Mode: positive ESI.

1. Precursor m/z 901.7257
79.0556 5%
81.0705 12% (C6H9+)
83.0869 2%
89.0603 5%
93.0703 6% (C7H9+)
95.0164 6%
95.0860 13% (C7H11+)
97.1025 3%
107.0858 4% (C8H11+)
109.1015 7% (C8H13+)
121.1013 4% (C9H13+)
123.1184 3%
133.0876 3%
135.1185 4%
147.0471 7%
149.1340 2%
263.2398 2%
597.4993 3% (C41H66NaO+)
599.5008 6% (C37H68NaO4+)
600.5097 4%
601.5289 3%
619.4695 5% (C39H64NaO4+)
620.4848 3%
621.4854 14% (C39H66NaO4+)
622.4901 5%
623.4988 6%
624.5143 2% (C41H68O4+•)
901.7250 100% (C57H98NaO6+ precursor)
What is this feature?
Best ion formula, uncertain: C57H98NaO6+. tR 7.6 min.

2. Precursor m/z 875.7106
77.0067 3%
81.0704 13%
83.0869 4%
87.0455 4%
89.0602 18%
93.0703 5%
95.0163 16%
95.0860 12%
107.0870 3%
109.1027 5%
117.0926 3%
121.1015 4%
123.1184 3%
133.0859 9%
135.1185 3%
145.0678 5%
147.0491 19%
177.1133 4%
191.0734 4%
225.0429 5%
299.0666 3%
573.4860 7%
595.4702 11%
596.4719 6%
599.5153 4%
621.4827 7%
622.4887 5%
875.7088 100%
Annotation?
Best ion formula, uncertain: C55H96NaO6+. tR 7.7 min.

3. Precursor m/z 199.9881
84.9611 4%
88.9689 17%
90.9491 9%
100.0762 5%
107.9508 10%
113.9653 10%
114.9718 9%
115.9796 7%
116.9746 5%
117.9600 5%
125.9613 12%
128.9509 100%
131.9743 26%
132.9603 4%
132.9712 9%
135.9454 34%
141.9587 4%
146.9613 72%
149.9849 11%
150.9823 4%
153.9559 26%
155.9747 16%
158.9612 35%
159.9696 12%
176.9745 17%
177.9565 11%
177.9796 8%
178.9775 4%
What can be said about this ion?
Reads as inorganic or metal-containing ion. tR 7.9 min.

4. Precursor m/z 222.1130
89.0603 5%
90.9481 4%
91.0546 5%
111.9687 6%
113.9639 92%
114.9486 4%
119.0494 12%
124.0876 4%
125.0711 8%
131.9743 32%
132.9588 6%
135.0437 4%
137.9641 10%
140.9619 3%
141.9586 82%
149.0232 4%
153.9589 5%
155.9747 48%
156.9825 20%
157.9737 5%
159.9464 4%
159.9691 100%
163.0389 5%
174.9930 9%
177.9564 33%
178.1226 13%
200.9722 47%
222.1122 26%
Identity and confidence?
Best ion formula, uncertain: C12H16NO3+. This spectrum alone may not be enough to confirm it. Much of the strong signal is not assigned to this ion. tR 7.9 min.

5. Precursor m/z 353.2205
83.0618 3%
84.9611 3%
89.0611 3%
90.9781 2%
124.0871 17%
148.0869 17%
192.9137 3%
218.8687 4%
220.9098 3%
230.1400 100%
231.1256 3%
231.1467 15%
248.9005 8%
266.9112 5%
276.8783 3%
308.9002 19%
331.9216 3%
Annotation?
Reads as magnesium adduct ion (MgC13H35N3O4S+). tR 7.9 min.

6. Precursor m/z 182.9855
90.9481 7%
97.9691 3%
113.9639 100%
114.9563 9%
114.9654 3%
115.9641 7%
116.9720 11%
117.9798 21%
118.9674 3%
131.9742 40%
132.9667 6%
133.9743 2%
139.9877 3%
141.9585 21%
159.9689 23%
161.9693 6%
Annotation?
Reads as inorganic or metal-containing ion. tR 7.8 min.

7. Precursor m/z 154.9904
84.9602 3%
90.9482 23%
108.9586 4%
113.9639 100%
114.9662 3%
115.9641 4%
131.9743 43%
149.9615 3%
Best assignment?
Reads as inorganic or metal-containing ion. tR 8.0 min.

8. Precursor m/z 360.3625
91.0547 44% (C7H7+)
92.0580 4%
119.0856 3% (C9H11+)
268.2994 25% (C18H38N+ (loss of C7H8))
269.3027 6%
360.3621 100% (C25H46N+ precursor)
Which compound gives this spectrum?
[M]+ of C25H46N; probably Cetalkonium, CCCCCCCCCCCCCCCC[N+](C)(C)Cc1ccccc1 or a near isomer. Class: Benzene and substituted derivatives. tR 7.6 min.
Candidates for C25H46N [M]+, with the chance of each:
- Cetalkonium, CCCCCCCCCCCCCCCC[N+](C)(C)Cc1ccccc1 80%
- something else 20%

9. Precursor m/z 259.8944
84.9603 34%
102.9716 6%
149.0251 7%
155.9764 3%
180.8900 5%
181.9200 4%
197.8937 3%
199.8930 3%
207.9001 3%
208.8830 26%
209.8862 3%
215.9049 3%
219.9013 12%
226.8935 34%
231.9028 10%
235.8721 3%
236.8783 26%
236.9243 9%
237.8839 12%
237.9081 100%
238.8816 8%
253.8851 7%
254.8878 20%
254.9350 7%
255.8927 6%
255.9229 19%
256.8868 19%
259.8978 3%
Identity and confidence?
Reads as inorganic or metal-containing ion. tR 7.9 min.

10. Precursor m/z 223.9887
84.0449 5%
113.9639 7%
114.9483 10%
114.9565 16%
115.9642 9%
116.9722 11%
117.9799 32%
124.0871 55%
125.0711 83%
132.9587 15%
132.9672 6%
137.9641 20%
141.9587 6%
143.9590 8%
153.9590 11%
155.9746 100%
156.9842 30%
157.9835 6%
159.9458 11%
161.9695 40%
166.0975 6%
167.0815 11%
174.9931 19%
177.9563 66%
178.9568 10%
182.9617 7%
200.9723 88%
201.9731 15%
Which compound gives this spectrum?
Reads as inorganic or metal-containing ion. tR 7.8 min.

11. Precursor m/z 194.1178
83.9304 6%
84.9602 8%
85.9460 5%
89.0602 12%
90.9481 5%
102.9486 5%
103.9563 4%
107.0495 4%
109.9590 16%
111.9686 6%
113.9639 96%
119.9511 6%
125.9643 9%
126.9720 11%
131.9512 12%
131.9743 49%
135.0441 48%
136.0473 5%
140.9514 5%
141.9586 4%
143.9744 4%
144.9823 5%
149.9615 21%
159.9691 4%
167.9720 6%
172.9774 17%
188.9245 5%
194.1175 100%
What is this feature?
Best ion formula, uncertain: C11H16NO2+. Much of the strong signal is not assigned to this ion. tR 7.9 min.

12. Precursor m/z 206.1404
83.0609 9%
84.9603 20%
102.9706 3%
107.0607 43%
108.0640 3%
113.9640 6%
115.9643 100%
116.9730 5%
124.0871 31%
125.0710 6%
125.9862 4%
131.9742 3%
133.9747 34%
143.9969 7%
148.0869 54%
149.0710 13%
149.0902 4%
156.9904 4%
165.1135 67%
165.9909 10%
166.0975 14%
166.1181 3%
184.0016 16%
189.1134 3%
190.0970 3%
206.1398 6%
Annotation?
Best ion formula, uncertain: C10H16N5+. This scan alone may not settle the call. tR 7.8 min.

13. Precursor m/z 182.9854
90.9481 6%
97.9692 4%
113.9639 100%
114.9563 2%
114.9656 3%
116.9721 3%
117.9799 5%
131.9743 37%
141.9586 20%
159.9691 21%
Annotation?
Reads as inorganic or metal-containing ion. tR 7.9 min.

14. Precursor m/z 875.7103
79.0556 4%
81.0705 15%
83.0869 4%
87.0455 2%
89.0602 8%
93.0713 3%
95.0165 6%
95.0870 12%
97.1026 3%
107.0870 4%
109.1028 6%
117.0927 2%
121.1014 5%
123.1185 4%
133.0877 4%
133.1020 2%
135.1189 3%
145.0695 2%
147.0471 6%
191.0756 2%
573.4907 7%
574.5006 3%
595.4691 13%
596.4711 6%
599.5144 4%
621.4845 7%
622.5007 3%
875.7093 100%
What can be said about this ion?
Ion C55H96NaO6+, likely [M+Na]+ of C55H96O6; structure open. tR 7.6 min.

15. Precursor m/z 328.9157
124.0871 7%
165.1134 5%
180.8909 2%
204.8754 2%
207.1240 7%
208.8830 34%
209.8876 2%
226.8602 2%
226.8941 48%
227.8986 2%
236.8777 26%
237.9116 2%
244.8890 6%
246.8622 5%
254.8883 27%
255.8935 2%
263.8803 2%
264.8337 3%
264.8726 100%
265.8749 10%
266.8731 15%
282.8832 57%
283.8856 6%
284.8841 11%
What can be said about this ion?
Reads as inorganic or metal-containing ion. tR 7.9 min.

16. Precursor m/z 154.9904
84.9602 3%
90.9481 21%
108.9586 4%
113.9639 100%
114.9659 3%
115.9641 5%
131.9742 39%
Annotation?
Reads as inorganic or metal-containing ion. tR 7.9 min.

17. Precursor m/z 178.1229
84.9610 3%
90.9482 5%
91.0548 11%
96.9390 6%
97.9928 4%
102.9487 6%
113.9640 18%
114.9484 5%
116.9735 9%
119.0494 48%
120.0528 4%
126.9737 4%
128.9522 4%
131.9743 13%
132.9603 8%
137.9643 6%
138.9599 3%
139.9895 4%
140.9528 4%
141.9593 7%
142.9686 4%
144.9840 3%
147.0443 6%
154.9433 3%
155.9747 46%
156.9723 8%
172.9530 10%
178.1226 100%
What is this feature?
Best ion formula, uncertain: C11H16NO+. tR 7.9 min.

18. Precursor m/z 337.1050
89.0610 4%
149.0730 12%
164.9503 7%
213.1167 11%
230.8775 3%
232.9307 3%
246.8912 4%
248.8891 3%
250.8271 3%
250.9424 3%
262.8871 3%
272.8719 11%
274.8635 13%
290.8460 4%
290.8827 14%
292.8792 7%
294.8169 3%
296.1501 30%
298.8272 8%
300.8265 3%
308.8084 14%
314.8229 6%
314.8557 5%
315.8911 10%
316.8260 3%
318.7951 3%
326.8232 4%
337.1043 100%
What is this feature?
Composition C18H18NaO5+; not identified further. Another ion of the same compound would help confirm this. Much of the strong signal is not assigned to this ion. tR 7.9 min.

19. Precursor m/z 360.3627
91.0547 44% (C7H7+)
92.0581 4%
119.0857 3% (C9H11+)
268.2997 26% (C18H38N+ (loss of C7H8))
269.3030 6%
360.3623 100% (C25H46N+ precursor)
What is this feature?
[M]+ of C25H46N; probably Cetalkonium, CCCCCCCCCCCCCCCC[N+](C)(C)Cc1ccccc1 or a near isomer. Class: Benzene and substituted derivatives. tR 7.7 min.
Candidates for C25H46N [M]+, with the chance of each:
- Cetalkonium, CCCCCCCCCCCCCCCC[N+](C)(C)Cc1ccccc1 80%
- something else 20%

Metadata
Source given for the study: environmental samples
Instrument: Q-Exactive
Preparation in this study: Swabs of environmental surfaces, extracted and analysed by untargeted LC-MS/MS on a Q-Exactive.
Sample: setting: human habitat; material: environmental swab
Title: MS Human Habitat Group 2
